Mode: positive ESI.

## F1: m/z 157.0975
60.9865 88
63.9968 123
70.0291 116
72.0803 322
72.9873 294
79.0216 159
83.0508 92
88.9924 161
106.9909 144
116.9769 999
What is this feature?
Ion formula probably C7H13N2O2+. Much of the strong signal is not assigned to this ion. RT = 230 s

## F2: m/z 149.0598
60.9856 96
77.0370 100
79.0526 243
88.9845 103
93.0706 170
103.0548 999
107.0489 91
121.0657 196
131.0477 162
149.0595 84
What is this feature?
Ion C9H9O2+, likely [M+H]+ of C9H8O2; structure open. RT = 230 s.
Candidates for C9H8O2 [M+H]+, with the chance of each: 3-Isochromanone, O=C1Cc2ccccc2CO1, p=0.10 | Cinnamic acid, O=C(O)C=Cc1ccccc1, p=0.04 | something else, p=0.86
Peak formulas, by exact mass: m/z 93.0706 C7H9+ (loss of C2O2) | m/z 103.0548 C8H7+ (loss of CH2O2) | m/z 107.0489 C7H7O+ (loss of C2H2O) | m/z 121.0657 C8H9O+ (loss of CO) | m/z 149.0595 precursor

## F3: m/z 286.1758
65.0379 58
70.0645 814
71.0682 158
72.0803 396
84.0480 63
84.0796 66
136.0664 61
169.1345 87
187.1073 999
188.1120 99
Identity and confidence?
Ion C13H24N3O4+, likely [M+H]+ of C13H23N3O4; structure open. A better scan would help confirm this. RT = 221 s.
Candidates for C13H23N3O4 [M+H]+, with the chance of each: Val-Pro-Ala, CC(NC(=O)C1CCCN1C(=O)C(N)C(C)C)C(=O)O, p=0.28 | COC(=O)CNC(=O)C1CCCN1C(=O)C(N)C(C)C (in silico), p=0.04 | something else, p=0.68
Peak formulas, by exact mass: m/z 65.0379 C5H5+ | m/z 70.0645 C4H8N+ | m/z 72.0803 C4H10N+ | m/z 169.1345 C9H17N2O+ (loss of C4H7NO3) | m/z 187.1073 C8H15N2O3+ (loss of C5H9NO)

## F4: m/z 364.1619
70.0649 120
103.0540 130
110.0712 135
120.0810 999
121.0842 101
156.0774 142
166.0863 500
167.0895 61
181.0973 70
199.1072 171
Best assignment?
Ion formula probably C16H22N5O5+. A better scan would help confirm this. RT = 229 s.
Candidates for C16H21N5O5 [M+H]+, with the chance of each: O=C1CCC(C(=O)N2CCCC2C(=O)NC(Cc2cnc[nH]2)C(=O)O)N1 (in silico), p=0.07 | C=C(NC(C)=O)C(=O)N1CCCC1C(=O)NC(Cc1cnc[nH]1)C(=O)O (in silico), p=0.05 | something else, p=0.88
Peak formulas, by exact mass: m/z 70.0649 C4H8N+ | m/z 103.0540 C8H7+ | m/z 110.0712 C5H8N3+ | m/z 120.0810 C8H10N+ | m/z 156.0774 C6H10N3O2+ | m/z 166.0863 C9H12NO2+ (loss of C7H10N4O3) | m/z 181.0973 C9H13N2O2+ (loss of C7H9N3O3) | m/z 199.1072 C9H15N2O3+ (loss of C7H7N3O2)

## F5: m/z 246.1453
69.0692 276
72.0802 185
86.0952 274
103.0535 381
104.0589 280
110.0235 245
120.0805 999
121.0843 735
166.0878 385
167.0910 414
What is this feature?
Ion C10H20N3O4+, likely [M+H]+ of C10H19N3O4; structure open. A better scan would help confirm this. RT = 221 s.
Peak formulas, by exact mass: m/z 69.0692 C5H9+ (loss of C5H11N3O4) | m/z 72.0802 C4H10N+ (loss of C6H10N2O4) | m/z 103.0535 C8H7+ (loss of C2H13N3O4) | m/z 110.0235 C5H4NO2+ (loss of C5H16N2O2) | m/z 120.0805 C8H10N+ (loss of C2H10N2O4)

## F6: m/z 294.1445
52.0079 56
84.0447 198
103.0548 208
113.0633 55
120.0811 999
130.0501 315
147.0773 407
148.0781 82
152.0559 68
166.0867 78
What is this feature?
Likely Phe-Gln, NC(=O)CCC(NC(=O)C(N)Cc1ccccc1)C(=O)O or a close isomer (C14H19N3O4, [M+H]+). Class: Carboxylic acids and derivatives. RT = 221 s.
Candidates for C14H19N3O4 [M+H]+, with the chance of each: Phe-Gln, NC(=O)CCC(NC(=O)C(N)Cc1ccccc1)C(=O)O, p=0.71 | something else, p=0.29
Peak formulas, by exact mass: m/z 84.0447 C4H6NO+ | m/z 103.0548 C8H7+ (loss of C6H13N3O4) | m/z 120.0811 C8H10N+ (loss of C6H10N2O4) | m/z 130.0501 C5H8NO3+ (loss of C9H12N2O) | m/z 147.0773 C5H11N2O3+ (loss of C9H9NO) | m/z 166.0867 C9H12NO2+ (loss of C5H8N2O2)

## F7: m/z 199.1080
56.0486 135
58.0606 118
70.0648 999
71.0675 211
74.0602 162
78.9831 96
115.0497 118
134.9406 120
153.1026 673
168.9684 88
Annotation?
Ion C9H15N2O3+, likely [M+H]+ of C9H14N2O3; structure open. Class: Carboxylic acids and derivatives. RT = 224 s.
Peak formulas, by exact mass: m/z 56.0486 C3H6N+ (loss of C6H9NO3) | m/z 70.0648 C4H8N+ (loss of C5H7NO3) | m/z 74.0602 C3H8NO+ (loss of C6H7NO2) | m/z 115.0497 C4H7N2O2+ (loss of C5H8O) | m/z 153.1026 C8H13N2O+ (loss of CH2O2)

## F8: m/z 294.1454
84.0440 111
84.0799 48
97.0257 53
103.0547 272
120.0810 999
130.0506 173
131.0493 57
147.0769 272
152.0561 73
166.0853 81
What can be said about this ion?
Likely Phe-Gln, NC(=O)CCC(NC(=O)C(N)Cc1ccccc1)C(=O)O or a close isomer (C14H19N3O4, [M+H]+). Class: Carboxylic acids and derivatives. RT = 222 s.
Candidates for C14H19N3O4 [M+H]+, with the chance of each: Phe-Gln, NC(=O)CCC(NC(=O)C(N)Cc1ccccc1)C(=O)O, p=0.70 | something else, p=0.30
Peak formulas, by exact mass: m/z 84.0440 C4H6NO+ | m/z 84.0799 C5H10N+ | m/z 103.0547 C8H7+ (loss of C6H13N3O4) | m/z 120.0810 C8H10N+ (loss of C6H10N2O4) | m/z 130.0506 C5H8NO3+ (loss of C9H12N2O) | m/z 131.0493 C9H7O+ (loss of C5H13N3O3) | m/z 147.0769 C5H11N2O3+ (loss of C9H9NO) | m/z 166.0853 C9H12NO2+ (loss of C5H8N2O2)

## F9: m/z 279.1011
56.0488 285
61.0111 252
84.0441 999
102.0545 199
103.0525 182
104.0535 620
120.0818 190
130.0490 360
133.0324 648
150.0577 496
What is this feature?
[M+H]+ of C10H18N2O5S, probably gamma-Glutamylmethionine, CSCCC(NC(=O)CCC(N)C(=O)O)C(=O)O. Class: Carboxylic acids and derivatives. RT = 223 s.
Candidates for C10H18N2O5S [M+H]+, with the chance of each: gamma-Glutamylmethionine, CSCCC(NC(=O)CCC(N)C(=O)O)C(=O)O, p=0.78 | something else, p=0.22
Peak formulas, by exact mass: m/z 56.0488 C3H6N+ | m/z 61.0111 C2H5S+ | m/z 84.0441 C4H6NO+ (loss of C6H13NO4S) | m/z 102.0545 C4H8NO2+ from *CCC(N)C(=O)O | m/z 104.0535 C4H10NS+ (loss of C6H9NO5) | m/z 120.0818 C8H10N+ (loss of C2H9NO5S) | m/z 130.0490 C5H8NO3+ from *C(=O)CCC(N)C(=O)O | m/z 133.0324 C5H9O2S+ from *C(CCSC)C(=O)O | m/z 150.0577 C5H12NO2S+ from *NC(CCSC)C(=O)O

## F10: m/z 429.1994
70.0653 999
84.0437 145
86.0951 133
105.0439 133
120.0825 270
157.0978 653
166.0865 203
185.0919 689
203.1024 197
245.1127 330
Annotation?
Ion formula probably C18H29N4O8+. A better scan would help confirm this. RT = 224 s.
Peak formulas, by exact mass: m/z 70.0653 C4H8N+ | m/z 84.0437 C4H6NO+ | m/z 105.0439 C6H5N2+ | m/z 157.0978 C7H13N2O2+ | m/z 166.0865 C9H12NO2+ | m/z 185.0919 C8H13N2O3+ | m/z 203.1024 C8H15N2O4+ | m/z 245.1127 C10H17N2O5+ (loss of C8H12N2O3)

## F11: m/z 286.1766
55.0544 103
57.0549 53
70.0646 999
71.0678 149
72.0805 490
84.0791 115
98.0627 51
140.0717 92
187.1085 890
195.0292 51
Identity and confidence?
Ion C13H24N3O4+, likely [M+H]+ of C13H23N3O4; structure open. A better scan would help confirm this. RT = 222 s.
Candidates for C13H23N3O4 [M+H]+, with the chance of each: Val-Pro-Ala, CC(NC(=O)C1CCCN1C(=O)C(N)C(C)C)C(=O)O, p=0.28 | COC(=O)CNC(=O)C1CCCN1C(=O)C(N)C(C)C (in silico), p=0.04 | something else, p=0.68
Peak formulas, by exact mass: m/z 55.0544 C4H7+ | m/z 70.0646 C4H8N+ | m/z 72.0805 C4H10N+ | m/z 187.1085 C8H15N2O3+ (loss of C5H9NO)

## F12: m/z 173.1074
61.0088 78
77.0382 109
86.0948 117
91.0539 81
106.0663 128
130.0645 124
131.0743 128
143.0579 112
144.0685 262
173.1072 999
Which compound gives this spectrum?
Ion formula C11H13N2+; adduct and structure open. RT = 224 s

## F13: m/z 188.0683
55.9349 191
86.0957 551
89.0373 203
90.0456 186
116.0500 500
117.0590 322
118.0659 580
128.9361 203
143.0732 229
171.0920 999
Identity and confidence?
Ion formula probably C9H11NNaO2+. A better scan would help confirm this. RT = 227 s

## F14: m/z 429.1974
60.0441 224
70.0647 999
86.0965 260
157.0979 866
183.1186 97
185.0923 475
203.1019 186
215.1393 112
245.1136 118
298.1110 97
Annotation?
Ion formula probably C18H29N4O8+. RT = 222 s.
Peak formulas, by exact mass: m/z 60.0441 C2H6NO+ | m/z 70.0647 C4H8N+ | m/z 86.0965 C5H12N+ | m/z 157.0979 C7H13N2O2+ | m/z 185.0923 C8H13N2O3+ | m/z 203.1019 C8H15N2O4+ | m/z 215.1393 C10H19N2O3+ | m/z 245.1136 C10H17N2O5+ (loss of C8H12N2O3)

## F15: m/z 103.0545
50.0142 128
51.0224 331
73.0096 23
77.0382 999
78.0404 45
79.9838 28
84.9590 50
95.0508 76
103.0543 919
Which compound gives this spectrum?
Ion formula C8H7+; adduct and structure open. A better scan would help confirm this. RT = 230 s.
Peak formulas, by exact mass: m/z 50.0142 C4H2+• | m/z 51.0224 C4H3+ (loss of C4H4) | m/z 77.0382 C6H5+ (loss of C2H2) | m/z 103.0543 precursor

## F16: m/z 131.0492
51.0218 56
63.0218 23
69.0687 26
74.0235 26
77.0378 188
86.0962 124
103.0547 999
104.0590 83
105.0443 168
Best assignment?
Mass differences fit CO to 103.0547. Low-mass fragments fit 103.0547 C8H7+. RT = 219 s

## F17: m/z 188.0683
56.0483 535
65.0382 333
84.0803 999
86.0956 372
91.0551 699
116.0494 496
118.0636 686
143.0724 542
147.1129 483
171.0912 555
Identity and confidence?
Ion formula probably C9H11NNaO2+. A better scan would help confirm this. RT = 226 s

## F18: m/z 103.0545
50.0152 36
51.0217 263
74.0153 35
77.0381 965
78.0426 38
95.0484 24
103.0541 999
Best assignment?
Ion formula C8H7+; adduct and structure open. A better scan would help confirm this. RT = 229 s.
Peak formulas, by exact mass: m/z 77.0381 C6H5+ (loss of C2H2) | m/z 103.0541 precursor

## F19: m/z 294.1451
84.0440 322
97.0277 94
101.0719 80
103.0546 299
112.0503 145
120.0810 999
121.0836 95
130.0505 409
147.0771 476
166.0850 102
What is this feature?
Tentatively Phe-Gln, NC(=O)CCC(NC(=O)C(N)Cc1ccccc1)C(=O)O or a related isomer (C14H19N3O4, [M+H]+). Class: Carboxylic acids and derivatives. RT = 219 s.
Candidates for C14H19N3O4 [M+H]+, with the chance of each: Phe-Gln, NC(=O)CCC(NC(=O)C(N)Cc1ccccc1)C(=O)O, p=0.70 | something else, p=0.30
Peak formulas, by exact mass: m/z 84.0440 C4H6NO+ | m/z 97.0277 C5H5O2+ (loss of C9H15N3O2) | m/z 101.0719 C4H9N2O+ (loss of C10H11NO3) | m/z 103.0546 C8H7+ (loss of C6H13N3O4) | m/z 112.0503 C4H6N3O+ (loss of C10H14O3) | m/z 120.0810 C8H10N+ (loss of C6H10N2O4) | m/z 130.0505 C5H8NO3+ (loss of C9H12N2O) | m/z 147.0771 C5H11N2O3+ (loss of C9H9NO)

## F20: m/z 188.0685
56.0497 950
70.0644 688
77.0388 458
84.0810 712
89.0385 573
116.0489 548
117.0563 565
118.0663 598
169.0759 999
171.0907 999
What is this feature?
Ion formula probably C9H11NNaO2+. A better scan would help confirm this. RT = 227 s

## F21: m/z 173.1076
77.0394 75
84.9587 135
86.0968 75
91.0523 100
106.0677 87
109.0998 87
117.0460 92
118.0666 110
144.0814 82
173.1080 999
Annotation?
Ion formula probably C11H13N2+. RT = 229 s

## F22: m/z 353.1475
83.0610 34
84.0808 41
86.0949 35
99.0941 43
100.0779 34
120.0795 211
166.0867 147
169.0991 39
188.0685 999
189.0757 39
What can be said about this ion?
Ion formula probably C18H22N2NaO4+. RT = 222 s.
Peak formulas, by exact mass: m/z 84.0808 C5H10N+ | m/z 166.0867 C9H12NO2+ (loss of C9H10NNaO2) | m/z 188.0685 C9H11NNaO2+ (loss of C9H11NO2)

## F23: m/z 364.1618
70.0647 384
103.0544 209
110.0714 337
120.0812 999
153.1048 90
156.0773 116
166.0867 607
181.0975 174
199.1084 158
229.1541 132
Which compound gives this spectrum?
Ion C16H22N5O5+, likely [M+H]+ of C16H21N5O5; structure open. A better scan would help confirm this. RT = 225 s.
Candidates for C16H21N5O5 [M+H]+, with the chance of each: O=C1CCC(C(=O)N2CCCC2C(=O)NC(Cc2cnc[nH]2)C(=O)O)N1 (in silico), p=0.08 | C=C(NC(C)=O)C(=O)N1CCCC1C(=O)NC(Cc1cnc[nH]1)C(=O)O (in silico), p=0.05 | something else, p=0.87
Peak formulas, by exact mass: m/z 70.0647 C4H8N+ | m/z 103.0544 C8H7+ | m/z 110.0714 C5H8N3+ | m/z 120.0812 C8H10N+ | m/z 156.0773 C6H10N3O2+ | m/z 166.0867 C9H12NO2+ (loss of C7H10N4O3) | m/z 181.0975 C9H13N2O2+ (loss of C7H9N3O3) | m/z 199.1084 C9H15N2O3+ (loss of C7H7N3O2)

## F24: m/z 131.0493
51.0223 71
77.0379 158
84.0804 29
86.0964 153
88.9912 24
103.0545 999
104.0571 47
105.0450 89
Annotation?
Mass differences fit CO to 103.0545. Low-mass fragments fit 103.0545 C8H7+, 77.0379 C6H5+. RT = 219 s

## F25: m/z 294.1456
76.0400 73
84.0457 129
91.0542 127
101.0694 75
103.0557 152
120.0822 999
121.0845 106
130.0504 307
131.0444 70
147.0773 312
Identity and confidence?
Ion formula C14H20N3O4+; adduct and structure open. A better scan would help confirm this. RT = 220 s

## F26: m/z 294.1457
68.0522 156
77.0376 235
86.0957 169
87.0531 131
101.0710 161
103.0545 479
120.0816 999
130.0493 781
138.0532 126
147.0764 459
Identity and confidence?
Likely Phe-Gln, NC(=O)CCC(NC(=O)C(N)Cc1ccccc1)C(=O)O or a close isomer (C14H19N3O4, [M+H]+). Class: Carboxylic acids and derivatives. A better scan would help confirm this. RT = 223 s.
Candidates for C14H19N3O4 [M+H]+, with the chance of each: Phe-Gln, NC(=O)CCC(NC(=O)C(N)Cc1ccccc1)C(=O)O, p=0.42 | NC(=O)C(Cc1ccccc1)NC(=O)CCC(N)C(=O)O, p=0.03 | something else, p=0.55
Peak formulas, by exact mass: m/z 77.0376 C6H5+ | m/z 86.0957 C5H12N+ | m/z 101.0710 C4H9N2O+ (loss of C10H11NO3) | m/z 103.0545 C8H7+ (loss of C6H13N3O4) | m/z 120.0816 C8H10N+ (loss of C6H10N2O4) | m/z 130.0493 C5H8NO3+ (loss of C9H12N2O) | m/z 147.0764 C5H11N2O3+ (loss of C9H9NO)

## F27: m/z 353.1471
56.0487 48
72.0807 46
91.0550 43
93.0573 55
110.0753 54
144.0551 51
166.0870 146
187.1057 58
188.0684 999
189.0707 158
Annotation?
Ion formula probably C18H22N2NaO4+. RT = 224 s.
Peak formulas, by exact mass: m/z 56.0487 C3H6N+ | m/z 72.0807 C4H10N+ | m/z 91.0550 C7H7+ | m/z 166.0870 C9H12NO2+ (loss of C9H10NNaO2) | m/z 187.1057 C6H16N2NaO3+ (loss of C12H6O) | m/z 188.0684 C9H11NNaO2+ (loss of C9H11NO2)

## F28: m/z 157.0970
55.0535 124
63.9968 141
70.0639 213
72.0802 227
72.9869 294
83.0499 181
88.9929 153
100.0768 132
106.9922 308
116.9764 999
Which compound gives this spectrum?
Ion formula probably C7H13N2O2+. Much of the strong signal is not assigned to this ion. RT = 230 s

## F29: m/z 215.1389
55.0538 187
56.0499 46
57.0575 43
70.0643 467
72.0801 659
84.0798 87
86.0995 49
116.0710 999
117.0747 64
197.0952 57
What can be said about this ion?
Likely Valylproline, CC(C)C(N)C(=O)N1CCCC1C(=O)O or a close isomer (C10H18N2O3, [M+H]+). Class: Carboxylic acids and derivatives. A better scan would help confirm this. RT = 223 s.
Candidates for C10H18N2O3 [M+H]+, with the chance of each: Valylproline, CC(C)C(N)C(=O)N1CCCC1C(=O)O, p=0.71 | something else, p=0.29
Peak formulas, by exact mass: m/z 55.0538 C4H7+ (loss of C6H12N2O3) | m/z 56.0499 C3H6N+ (loss of C7H13NO3) | m/z 70.0643 C4H8N+ (loss of C6H11NO3) | m/z 72.0801 C4H10N+ (loss of C6H9NO3) | m/z 84.0798 C5H10N+ (loss of C5H9NO3) | m/z 116.0710 C5H10NO2+ (loss of C5H9NO)

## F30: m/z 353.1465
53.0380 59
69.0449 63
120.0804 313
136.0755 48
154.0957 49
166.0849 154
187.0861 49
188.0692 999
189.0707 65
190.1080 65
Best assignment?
Ion formula probably C18H22N2NaO4+. RT = 224 s.
Peak formulas, by exact mass: m/z 53.0380 C4H5+ | m/z 69.0449 C3H5N2+ | m/z 120.0804 C8H10N+ | m/z 136.0755 C8H10NO+ | m/z 187.0861 C11H11N2O+ (loss of C7H11NaO3) | m/z 188.0692 C9H11NNaO2+ (loss of C9H11NO2) | m/z 190.1080 C8H16NO4+ (loss of C10H6NNa)

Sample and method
Species: Pseudomonas aeruginosa
MS platform: timsTOF Pro
Run details: strain: isolate MHH17546; material: bacterial cell pellet; extract: methanol; method: reversed-phase C18 LC-MS, ESI positive, timsTOF Pro; time: grown to OD600 about 2; medium: LB medium
Study: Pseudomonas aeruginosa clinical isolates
